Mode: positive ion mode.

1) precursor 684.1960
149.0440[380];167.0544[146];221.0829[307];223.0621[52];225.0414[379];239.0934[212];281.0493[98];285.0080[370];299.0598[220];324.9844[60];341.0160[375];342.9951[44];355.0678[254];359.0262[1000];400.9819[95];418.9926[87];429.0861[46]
Likely siloxane background ion. Confidence 0.95. Elutes at 60.2 min.

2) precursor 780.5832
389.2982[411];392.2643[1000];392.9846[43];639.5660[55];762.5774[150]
Best ion formula, uncertain: C45H83NO7P+. Elutes at 60.3 min.

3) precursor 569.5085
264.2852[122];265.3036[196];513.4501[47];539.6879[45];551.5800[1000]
Best ion formula, uncertain: C35H69O5+. This scan alone may not settle the call. Much of the strong signal is not assigned to this ion. Elutes at 60.2 min.

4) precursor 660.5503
285.1905[90];295.2356[54];313.2512[1000] = C22H33O+;341.2667[411] = C20H37O4+;359.2708[64] = C27H35+;387.3175[85];625.5038[153];642.6733[50];643.5330[866]
Best ion formula, uncertain: C41H74NO5+. Elutes at 59.4 min.

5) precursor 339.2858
93.0694[42] = C7H9+;95.0851[141] = C7H11+;97.0644[24] = C6H9O+;97.1007[111] = C7H13+;107.0849[48] = C8H11+;109.1006[106] = C8H13+;111.0798[24] = C7H11O+;111.1163[57] = C8H15+;121.1005[121] = C9H13+;123.1162[35] = C9H15+;125.0954[20] = C8H13O+;135.1160[119] = C10H15+;137.1317[16] = C10H17+;139.1110[22] = C9H15O+;149.1315[69] = C11H17+;151.1472[15] = C11H19+;153.1264[18] = C10H17O+;163.1471[30] = C12H19+;165.1630[15] = C12H21+;247.2406[42] = C18H31+ (loss of C3H8O3);265.2512[62] = C18H33O+ (loss of C3H6O2);339.2876[1000] = C21H39O3+ precursor
Likely formula C21H40O4 ([M+H-H2O]+, ion C21H39O3+). Confidence 0.84. Elutes at 59.7 min.

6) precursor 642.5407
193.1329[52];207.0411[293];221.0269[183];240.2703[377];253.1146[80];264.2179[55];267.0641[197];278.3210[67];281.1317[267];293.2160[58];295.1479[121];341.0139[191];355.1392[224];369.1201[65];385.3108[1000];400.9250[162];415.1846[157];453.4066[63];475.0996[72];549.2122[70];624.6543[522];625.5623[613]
Best ion formula, uncertain: C41H72NO4+. This scan alone may not settle the call. Elutes at 59.8 min.

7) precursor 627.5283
95.0849[281] = C7H11+;105.0693[268] = C8H9+;109.1005[216] = C8H13+;119.0847[131] = C9H11+;121.1006[134] = C9H13+;131.0847[132] = C10H11+;161.1313[123] = C12H17+;175.1469[135] = C13H19+;185.1313[142] = C14H17+;213.1624[166] = C16H21+;227.1772[185] = C17H23+;269.2246[186] = C20H29+;270.2278[179];283.2398[164] = C21H31+;293.2242[374] = C22H29+;294.2280[305];297.2553[151] = C22H33+;311.2346[911] = C22H31O+;312.2383[826];315.2664[197] = C22H35O+;316.2701[153];627.5294[1000] = C41H71O4+ precursor
Best ion formula, uncertain: C41H71O4+. Confidence 0.53. Elutes at 60.3 min.

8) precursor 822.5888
91.0537[46] = C7H7+;93.0694[41] = C7H9+;95.0850[89] = C7H11+;105.0693[44] = C8H9+;109.1006[51] = C8H13+;119.0850[56] = C9H11+;184.0721[1000] = C5H15NO4P+;203.1778[59] = C15H23+;321.3131[52] = C22H41O+;341.3029[48] = C21H41O3+;395.3493[283] = C25H47O3+;681.5768[544] = C45H77O4+
Best ion formula, uncertain: C47H85NO8P+. Likely class: Glycerophospholipids. Confidence 0.80. Elutes at 59.5 min.

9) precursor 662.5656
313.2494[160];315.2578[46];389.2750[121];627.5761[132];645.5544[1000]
The ion is C41H76NO5+. This scan alone may not settle the call. Much of the strong signal is not assigned to this ion. Elutes at 60.3 min.

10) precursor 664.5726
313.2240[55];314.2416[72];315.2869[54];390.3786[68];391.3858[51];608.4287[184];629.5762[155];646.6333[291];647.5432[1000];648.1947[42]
The ion is C41H76NO5+. Likely class: Glycerolipids. The selected precursor is its M+2 isotope peak. Confidence 0.90. Elutes at 60.3 min.

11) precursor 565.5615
281.2936[247] = C18H37N2+;282.2774[1000] = C18H36NO+;299.3040[357] = C18H39N2O+;309.3246[251] = C20H41N2+;310.3084[996] = C20H40NO+;327.3348[324] = C20H43N2O+
Likely N-[2-(hexadecanoylamino)ethyl]octadecanamide, CCCCCCCCCCCCCCCCCC(=O)NCCNC(=O)CCCCCCCCCCCCCCC or a close isomer (C36H72N2O2, [M+H]+). Likely class: Fatty Acyls. Confidence 0.73. Elutes at 59.5 min.
Possible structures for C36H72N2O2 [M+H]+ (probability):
  0.73 N-[2-(hexadecanoylamino)ethyl]octadecanamide, CCCCCCCCCCCCCCCCCC(=O)NCCNC(=O)CCCCCCCCCCCCCCC
  0.27 other

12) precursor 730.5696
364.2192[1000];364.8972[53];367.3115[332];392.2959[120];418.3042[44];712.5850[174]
Best ion formula, uncertain: C41H81NO7P+. Elutes at 60.1 min.

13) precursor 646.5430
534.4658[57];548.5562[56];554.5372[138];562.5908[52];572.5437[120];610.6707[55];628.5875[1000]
Best ion formula, uncertain: C41H73O5+. The selected precursor is its M+1 isotope peak. Elutes at 59.5 min.

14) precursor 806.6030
184.0139[99] = C7H7NO3P+;390.2325[1000];391.1818[42];416.2770[40] = C25H38NO4+;417.3070[511];665.6183[758] = C46H81O2+;788.6068[168]
Best ion formula, uncertain: C47H85NO7P+. This scan alone may not settle the call. Confidence 0.75. Elutes at 59.6 min.

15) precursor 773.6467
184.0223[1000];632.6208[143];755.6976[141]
Best ion formula, uncertain: C44H90N2O6P+. This scan alone may not settle the call. Elutes at 60.2 min.

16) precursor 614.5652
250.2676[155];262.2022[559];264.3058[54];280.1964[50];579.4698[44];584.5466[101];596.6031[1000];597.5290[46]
Best ion formula, uncertain: C37H76NO5+. This scan alone may not settle the call. Much of the strong signal is not assigned to this ion. Elutes at 60.3 min.

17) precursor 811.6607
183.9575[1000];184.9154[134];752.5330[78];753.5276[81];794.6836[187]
The ion is C47H92N2O6P+. Another ion of the same compound would help confirm this. Much of the strong signal is not assigned to this ion. Elutes at 59.8 min.

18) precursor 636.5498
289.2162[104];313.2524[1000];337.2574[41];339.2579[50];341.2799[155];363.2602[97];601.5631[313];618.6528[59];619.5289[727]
Best ion formula, uncertain: C39H74NO5+. Elutes at 60.2 min.

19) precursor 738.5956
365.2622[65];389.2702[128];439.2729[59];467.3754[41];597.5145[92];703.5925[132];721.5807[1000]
Best ion formula, uncertain: C47H80NO5+. Elutes at 60.3 min.

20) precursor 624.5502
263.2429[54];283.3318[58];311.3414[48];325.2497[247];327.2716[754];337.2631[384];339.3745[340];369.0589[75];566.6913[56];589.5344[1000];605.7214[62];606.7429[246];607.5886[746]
Best ion formula, uncertain: C38H74NO5+. This scan alone may not settle the call. Much of the strong signal is not assigned to this ion. Elutes at 59.6 min.

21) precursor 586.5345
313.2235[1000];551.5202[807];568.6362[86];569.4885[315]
Best ion formula, uncertain: C35H72NO5+. This scan alone may not settle the call. Much of the strong signal is not assigned to this ion. Elutes at 60.1 min.

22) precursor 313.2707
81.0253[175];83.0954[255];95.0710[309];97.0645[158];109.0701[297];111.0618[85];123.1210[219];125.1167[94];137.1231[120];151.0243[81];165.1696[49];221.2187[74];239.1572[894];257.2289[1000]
The ion is C19H37O3+. This scan alone may not settle the call. Much of the strong signal is not assigned to this ion. Elutes at 60.3 min.

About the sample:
Source: Mus musculus
Method: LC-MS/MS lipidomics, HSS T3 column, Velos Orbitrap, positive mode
Strain: C57BL/6J
Material: lung
Data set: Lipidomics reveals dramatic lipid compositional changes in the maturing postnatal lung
